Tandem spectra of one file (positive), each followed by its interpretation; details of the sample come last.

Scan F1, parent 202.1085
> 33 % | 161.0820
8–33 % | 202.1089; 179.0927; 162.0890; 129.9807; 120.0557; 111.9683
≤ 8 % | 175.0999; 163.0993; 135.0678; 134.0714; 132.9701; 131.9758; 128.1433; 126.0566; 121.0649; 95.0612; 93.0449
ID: Composition C10H12N5+; not identified further. This scan alone may not settle the call. Estimated probability 0.96. RT = 343 s.
Assigned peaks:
  202.1089 precursor
  161.0820 C8H9N4+ (loss of C2H3N)
  134.0714 C7H8N3+ (loss of C3H4N2)
  120.0557 C6H6N3+ (loss of C4H6N2)
  95.0612 C5H7N2+
  93.0449 C5H5N2+

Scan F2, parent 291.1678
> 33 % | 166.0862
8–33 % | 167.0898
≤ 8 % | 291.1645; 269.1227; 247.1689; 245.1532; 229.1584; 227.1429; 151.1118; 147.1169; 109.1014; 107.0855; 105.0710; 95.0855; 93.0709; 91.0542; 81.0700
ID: Ion formula probably C16H23N2O3+. Estimated probability 0.64. RT = 200 s.
Assigned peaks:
  166.0862 C9H12NO2+
  95.0855 C7H11+

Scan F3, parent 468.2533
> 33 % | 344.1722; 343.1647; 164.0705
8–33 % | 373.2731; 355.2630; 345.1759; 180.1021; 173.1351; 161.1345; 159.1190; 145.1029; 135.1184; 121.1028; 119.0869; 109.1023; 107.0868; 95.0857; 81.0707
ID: Small ions: 109.1023 C8H13+, 95.0857 C7H11+, 81.0707 C6H9+. RT = 276 s

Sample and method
Sample origin: Mus musculus
MS platform: Q-Exactive
Preparation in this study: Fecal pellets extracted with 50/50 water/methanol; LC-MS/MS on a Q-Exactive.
Medium: high-fat diet
Extract: 50/50 water/methanol
Setting: In chamber
Treatment: intermittent hypoxia (IHH)
Cage: 5
Time: collection 7
Dose: 6 weeks
Genotype: LDLR knockout
Material: feces
Latitude and longitude as deposited: 32.84 N, 117.26 W
Dataset: Mouse Fecal Metabolites
Accession: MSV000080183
